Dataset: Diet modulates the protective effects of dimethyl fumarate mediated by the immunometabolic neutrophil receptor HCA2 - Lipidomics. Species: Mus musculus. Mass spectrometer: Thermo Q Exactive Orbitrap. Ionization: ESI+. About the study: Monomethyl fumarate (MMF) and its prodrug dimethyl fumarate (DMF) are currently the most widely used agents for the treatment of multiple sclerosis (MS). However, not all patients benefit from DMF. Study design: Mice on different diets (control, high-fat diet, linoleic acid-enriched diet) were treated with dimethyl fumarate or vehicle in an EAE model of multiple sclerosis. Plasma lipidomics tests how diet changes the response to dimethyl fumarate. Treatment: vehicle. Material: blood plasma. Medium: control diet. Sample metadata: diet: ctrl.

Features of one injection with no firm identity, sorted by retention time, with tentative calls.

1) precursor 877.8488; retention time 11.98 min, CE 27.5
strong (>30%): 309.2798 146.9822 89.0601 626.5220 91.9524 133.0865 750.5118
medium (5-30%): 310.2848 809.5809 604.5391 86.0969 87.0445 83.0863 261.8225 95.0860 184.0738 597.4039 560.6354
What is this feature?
Small ions: 95.0860 C7H11+, 89.0601 C4H9O2+, 87.0445 C4H7O2+, 86.0969 C5H12N+, 83.0863 C6H11+. The spectrum may be mixed.

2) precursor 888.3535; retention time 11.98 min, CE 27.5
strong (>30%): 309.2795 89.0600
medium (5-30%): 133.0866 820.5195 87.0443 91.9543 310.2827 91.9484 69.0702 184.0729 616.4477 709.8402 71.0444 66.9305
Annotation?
Small ions: 89.0600 C4H9O2+, 87.0443 C4H7O2+, 69.0702 C5H9+. The spectrum may be mixed.

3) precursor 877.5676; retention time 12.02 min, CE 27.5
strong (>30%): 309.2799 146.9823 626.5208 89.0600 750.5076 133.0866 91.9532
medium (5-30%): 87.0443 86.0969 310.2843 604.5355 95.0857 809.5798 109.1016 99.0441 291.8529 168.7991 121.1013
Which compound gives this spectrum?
Small ions: 121.1013 C9H13+, 109.1016 C8H13+, 95.0857 C7H11+, 89.0600 C4H9O2+, 87.0443 C4H7O2+, 86.0969 C5H12N+. The spectrum may be mixed.

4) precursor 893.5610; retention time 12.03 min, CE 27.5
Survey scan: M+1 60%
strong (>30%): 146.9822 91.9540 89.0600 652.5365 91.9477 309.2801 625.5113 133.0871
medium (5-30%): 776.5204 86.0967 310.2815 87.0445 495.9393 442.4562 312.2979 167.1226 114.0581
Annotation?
Small ions: 89.0600 C4H9O2+, 87.0445 C4H7O2+, 86.0967 C5H12N+.

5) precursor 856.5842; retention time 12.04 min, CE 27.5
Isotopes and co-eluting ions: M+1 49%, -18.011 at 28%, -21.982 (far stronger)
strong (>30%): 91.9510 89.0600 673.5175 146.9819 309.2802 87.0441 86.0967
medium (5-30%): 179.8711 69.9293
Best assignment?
Small ions: 89.0600 C4H9O2+, 87.0441 C4H7O2+, 86.0967 C5H12N+.

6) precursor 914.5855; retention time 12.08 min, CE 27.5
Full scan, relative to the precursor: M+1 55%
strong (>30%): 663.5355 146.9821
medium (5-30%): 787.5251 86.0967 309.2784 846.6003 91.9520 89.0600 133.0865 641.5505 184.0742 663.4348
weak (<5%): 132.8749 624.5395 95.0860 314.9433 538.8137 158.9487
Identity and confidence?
Small ions: 89.0600 C4H9O2+, 86.0967 C5H12N+.

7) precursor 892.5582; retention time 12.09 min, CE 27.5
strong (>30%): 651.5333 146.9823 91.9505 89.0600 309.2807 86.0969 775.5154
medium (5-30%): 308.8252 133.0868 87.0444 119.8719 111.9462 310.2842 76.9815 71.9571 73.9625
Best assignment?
Small ions: 89.0600 C4H9O2+, 87.0444 C4H7O2+, 86.0969 C5H12N+. The spectrum may be mixed.

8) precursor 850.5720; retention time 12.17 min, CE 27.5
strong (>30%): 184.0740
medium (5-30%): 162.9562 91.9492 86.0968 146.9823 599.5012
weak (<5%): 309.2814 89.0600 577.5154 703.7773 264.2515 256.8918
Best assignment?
Probably PC 38:3, C46H86NO8P, as [M+K]+. This ion alone may not settle the call. (p = 0.89) The spectrum may be mixed.
Assigned peaks: 86.0968 C5H12N+; 162.9562 C2H5KO4P+
